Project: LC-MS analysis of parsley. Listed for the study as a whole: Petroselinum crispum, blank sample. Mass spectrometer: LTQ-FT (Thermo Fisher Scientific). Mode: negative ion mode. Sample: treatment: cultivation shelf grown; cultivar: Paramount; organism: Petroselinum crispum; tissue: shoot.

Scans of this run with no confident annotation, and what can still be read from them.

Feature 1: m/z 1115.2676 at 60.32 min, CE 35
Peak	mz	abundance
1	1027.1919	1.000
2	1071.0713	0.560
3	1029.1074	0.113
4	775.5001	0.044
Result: Tentative composition C54H51O26-. This ion alone may not settle the call. Estimated probability 0.62.
Peaks:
m/z 1027.1919 C53H39O22- (CH12O4 lost)

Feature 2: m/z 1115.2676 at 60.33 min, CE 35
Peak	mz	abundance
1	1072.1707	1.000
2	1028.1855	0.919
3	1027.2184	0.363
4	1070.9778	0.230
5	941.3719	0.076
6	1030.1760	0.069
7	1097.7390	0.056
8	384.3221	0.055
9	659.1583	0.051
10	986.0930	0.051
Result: Tentative composition C54H51O26-. This ion alone may not settle the call. Estimated probability 0.64.
Peaks:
m/z 1028.1855 C49H40O25-•
m/z 1027.2184 C50H43O24- (C4H8O2 lost)
m/z 659.1583 C38H27O11-

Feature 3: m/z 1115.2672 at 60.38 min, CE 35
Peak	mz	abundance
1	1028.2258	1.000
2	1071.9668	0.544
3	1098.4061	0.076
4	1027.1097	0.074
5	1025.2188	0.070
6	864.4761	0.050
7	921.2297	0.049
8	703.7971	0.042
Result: Tentative composition C54H51O26-. This ion alone may not settle the call. Estimated probability 0.66.
Peaks:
m/z 1028.2258 C50H44O24-•

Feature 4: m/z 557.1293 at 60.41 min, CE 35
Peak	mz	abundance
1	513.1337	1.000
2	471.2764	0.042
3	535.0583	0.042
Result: Tentative composition C27H25O13-. A better scan would help confirm this.

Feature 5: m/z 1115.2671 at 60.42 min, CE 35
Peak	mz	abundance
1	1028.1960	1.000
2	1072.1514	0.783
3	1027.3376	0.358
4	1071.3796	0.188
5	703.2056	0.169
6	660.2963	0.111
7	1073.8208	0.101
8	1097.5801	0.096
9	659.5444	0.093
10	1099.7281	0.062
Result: Tentative composition C54H51O26-. This ion alone may not settle the call. Some main peaks are unassigned, so the spectrum may be mixed.

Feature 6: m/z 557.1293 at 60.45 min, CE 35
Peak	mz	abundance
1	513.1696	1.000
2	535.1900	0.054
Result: Tentative composition C27H25O13-. A better scan would help confirm this. Some main peaks are unassigned, so the spectrum may be mixed.

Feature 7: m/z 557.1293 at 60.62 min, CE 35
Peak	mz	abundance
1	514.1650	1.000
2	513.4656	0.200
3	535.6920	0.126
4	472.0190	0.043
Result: Tentative composition C27H25O13-. A better scan would help confirm this. Some main peaks are unassigned, so the spectrum may be mixed.

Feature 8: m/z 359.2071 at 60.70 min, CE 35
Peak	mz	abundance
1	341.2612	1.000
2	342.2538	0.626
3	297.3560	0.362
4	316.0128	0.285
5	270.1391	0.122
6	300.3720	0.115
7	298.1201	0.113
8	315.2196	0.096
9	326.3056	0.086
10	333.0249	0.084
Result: Tentative composition C18H31O7-. Some main peaks are unassigned, so the spectrum may be mixed.

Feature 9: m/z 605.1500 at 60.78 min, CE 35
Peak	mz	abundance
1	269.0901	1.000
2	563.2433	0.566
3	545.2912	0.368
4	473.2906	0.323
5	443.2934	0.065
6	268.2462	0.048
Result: The ion is C28H29O15-. A better scan would help confirm this. Some main peaks are unassigned, so the spectrum may be mixed.

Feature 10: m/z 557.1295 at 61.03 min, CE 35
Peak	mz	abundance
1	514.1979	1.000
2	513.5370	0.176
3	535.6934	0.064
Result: Tentative composition C27H25O13-. A better scan would help confirm this. Some main peaks are unassigned, so the spectrum may be mixed.

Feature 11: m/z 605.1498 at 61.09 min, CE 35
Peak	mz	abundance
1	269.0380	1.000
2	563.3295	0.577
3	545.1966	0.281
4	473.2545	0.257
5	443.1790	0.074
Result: Tentative composition C28H29O15-. A better scan would help confirm this. Some main peaks are unassigned, so the spectrum may be mixed.

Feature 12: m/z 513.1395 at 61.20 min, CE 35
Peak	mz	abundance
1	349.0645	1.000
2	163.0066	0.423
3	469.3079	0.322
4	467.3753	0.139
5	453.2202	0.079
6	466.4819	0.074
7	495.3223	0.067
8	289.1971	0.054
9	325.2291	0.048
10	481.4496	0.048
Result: Tentative composition C26H25O11-. Possibly formed in the source. Some main peaks are unassigned, so the spectrum may be mixed.

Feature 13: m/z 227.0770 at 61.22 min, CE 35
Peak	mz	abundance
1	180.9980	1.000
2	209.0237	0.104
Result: The ion is C7H15O8-. This ion alone may not settle the call. Some main peaks are unassigned, so the spectrum may be mixed.

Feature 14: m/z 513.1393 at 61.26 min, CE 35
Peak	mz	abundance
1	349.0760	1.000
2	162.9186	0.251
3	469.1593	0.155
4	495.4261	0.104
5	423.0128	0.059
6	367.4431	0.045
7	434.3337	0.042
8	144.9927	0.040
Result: Tentative composition C26H25O11-. Possibly formed in the source.

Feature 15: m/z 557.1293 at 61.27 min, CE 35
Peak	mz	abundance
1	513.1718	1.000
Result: Tentative composition C27H25O13-. A better scan would help confirm this. Some main peaks are unassigned, so the spectrum may be mixed.

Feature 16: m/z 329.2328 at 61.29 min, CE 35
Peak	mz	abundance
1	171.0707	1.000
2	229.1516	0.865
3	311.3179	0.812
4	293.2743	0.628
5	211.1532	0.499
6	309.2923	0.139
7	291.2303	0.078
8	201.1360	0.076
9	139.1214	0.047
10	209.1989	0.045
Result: Tentative composition C18H33O5-. A better scan would help confirm this. Some main peaks are unassigned, so the spectrum may be mixed.

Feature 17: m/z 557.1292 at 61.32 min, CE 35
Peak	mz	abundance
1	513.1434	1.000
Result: Tentative composition C27H25O13-. A better scan would help confirm this.

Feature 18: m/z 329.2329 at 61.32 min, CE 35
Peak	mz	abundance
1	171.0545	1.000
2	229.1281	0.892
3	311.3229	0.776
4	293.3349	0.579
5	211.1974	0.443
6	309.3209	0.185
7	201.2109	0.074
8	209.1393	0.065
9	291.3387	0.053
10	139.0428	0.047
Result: Tentative composition C18H33O5-. A better scan would help confirm this. Some main peaks are unassigned, so the spectrum may be mixed.

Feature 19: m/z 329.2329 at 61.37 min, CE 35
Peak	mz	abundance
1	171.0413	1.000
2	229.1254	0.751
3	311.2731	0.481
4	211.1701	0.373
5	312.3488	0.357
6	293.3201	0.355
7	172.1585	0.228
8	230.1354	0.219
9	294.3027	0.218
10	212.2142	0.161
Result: Tentative composition C18H33O5-. Some main peaks are unassigned, so the spectrum may be mixed.

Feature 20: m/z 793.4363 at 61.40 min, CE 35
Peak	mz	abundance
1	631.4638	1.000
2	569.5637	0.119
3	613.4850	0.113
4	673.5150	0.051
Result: Tentative composition C42H65O14-. This ion alone may not settle the call.

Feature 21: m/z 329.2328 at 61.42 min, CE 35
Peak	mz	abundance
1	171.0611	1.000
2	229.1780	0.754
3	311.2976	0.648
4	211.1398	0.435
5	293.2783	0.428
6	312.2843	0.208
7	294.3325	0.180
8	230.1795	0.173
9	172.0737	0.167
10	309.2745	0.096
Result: Tentative composition C18H33O5-. Some main peaks are unassigned, so the spectrum may be mixed.

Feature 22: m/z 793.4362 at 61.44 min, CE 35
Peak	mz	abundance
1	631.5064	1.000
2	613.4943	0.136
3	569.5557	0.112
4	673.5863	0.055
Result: Tentative composition C42H65O14-. This ion alone may not settle the call. Some main peaks are unassigned, so the spectrum may be mixed.

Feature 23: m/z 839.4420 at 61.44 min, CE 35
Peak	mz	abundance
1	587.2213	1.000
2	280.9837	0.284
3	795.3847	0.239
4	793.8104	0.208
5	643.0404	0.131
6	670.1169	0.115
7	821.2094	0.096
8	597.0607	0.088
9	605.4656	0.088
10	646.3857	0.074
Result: Tentative composition C43H67O16-. A better scan would help confirm this. Some main peaks are unassigned, so the spectrum may be mixed.

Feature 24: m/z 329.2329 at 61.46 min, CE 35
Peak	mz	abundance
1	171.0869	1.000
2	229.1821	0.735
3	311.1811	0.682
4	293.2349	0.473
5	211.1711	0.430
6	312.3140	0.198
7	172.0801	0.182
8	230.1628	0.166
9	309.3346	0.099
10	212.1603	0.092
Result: Tentative composition C18H33O5-. Some main peaks are unassigned, so the spectrum may be mixed.

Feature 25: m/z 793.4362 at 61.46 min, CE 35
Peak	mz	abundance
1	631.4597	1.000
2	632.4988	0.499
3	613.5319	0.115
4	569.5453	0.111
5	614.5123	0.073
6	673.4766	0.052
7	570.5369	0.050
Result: Tentative composition C42H65O14-. This ion alone may not settle the call. Estimated probability 0.78.
Peaks:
m/z 631.4597 C38H63O7-

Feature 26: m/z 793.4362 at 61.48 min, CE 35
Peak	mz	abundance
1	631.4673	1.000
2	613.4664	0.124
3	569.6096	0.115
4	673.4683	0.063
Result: Tentative composition C42H65O14-. This ion alone may not settle the call. Some main peaks are unassigned, so the spectrum may be mixed.

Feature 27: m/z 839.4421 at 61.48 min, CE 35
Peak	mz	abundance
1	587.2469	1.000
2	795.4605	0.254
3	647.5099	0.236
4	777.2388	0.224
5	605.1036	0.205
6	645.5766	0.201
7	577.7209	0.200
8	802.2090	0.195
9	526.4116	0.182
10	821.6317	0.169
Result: Tentative composition C43H67O16-. A better scan would help confirm this. Some main peaks are unassigned, so the spectrum may be mixed.

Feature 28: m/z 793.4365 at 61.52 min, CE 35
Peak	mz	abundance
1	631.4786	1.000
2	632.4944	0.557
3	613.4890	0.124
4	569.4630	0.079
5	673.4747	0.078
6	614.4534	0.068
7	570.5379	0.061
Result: Tentative composition C42H65O14-. This ion alone may not settle the call. Some main peaks are unassigned, so the spectrum may be mixed.

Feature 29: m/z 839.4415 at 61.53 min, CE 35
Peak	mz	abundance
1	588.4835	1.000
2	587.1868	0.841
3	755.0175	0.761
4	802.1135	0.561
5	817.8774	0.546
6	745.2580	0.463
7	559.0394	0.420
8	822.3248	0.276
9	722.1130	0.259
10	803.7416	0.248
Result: Tentative composition C43H67O16-. A better scan would help confirm this. Some main peaks are unassigned, so the spectrum may be mixed.

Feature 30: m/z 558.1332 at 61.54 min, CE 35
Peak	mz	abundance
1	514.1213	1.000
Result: Formula candidates: C18H29N3O15P- (score 0.09, explains 44%). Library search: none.

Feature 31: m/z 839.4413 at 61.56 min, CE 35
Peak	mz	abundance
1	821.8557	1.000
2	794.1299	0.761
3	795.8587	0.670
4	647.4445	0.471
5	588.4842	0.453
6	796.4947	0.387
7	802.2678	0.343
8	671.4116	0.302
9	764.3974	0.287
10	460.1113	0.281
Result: Tentative composition C43H67O16-. A better scan would help confirm this. Some main peaks are unassigned, so the spectrum may be mixed.

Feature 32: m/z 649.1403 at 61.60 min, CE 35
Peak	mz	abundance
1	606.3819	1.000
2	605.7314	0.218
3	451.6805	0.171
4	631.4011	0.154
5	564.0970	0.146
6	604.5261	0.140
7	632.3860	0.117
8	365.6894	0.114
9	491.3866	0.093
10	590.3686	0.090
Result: Tentative composition C29H29O17-. Some main peaks are unassigned, so the spectrum may be mixed.

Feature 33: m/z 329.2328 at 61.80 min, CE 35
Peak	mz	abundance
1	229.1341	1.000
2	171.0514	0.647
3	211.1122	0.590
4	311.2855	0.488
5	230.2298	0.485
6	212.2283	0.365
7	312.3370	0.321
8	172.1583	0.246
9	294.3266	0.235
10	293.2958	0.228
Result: Tentative composition C18H33O5-. Some main peaks are unassigned, so the spectrum may be mixed.

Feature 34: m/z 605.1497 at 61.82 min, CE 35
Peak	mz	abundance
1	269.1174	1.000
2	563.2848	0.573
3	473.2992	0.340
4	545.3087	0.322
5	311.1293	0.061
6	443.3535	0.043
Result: The ion is C28H29O15-. A better scan would help confirm this. Some main peaks are unassigned, so the spectrum may be mixed.
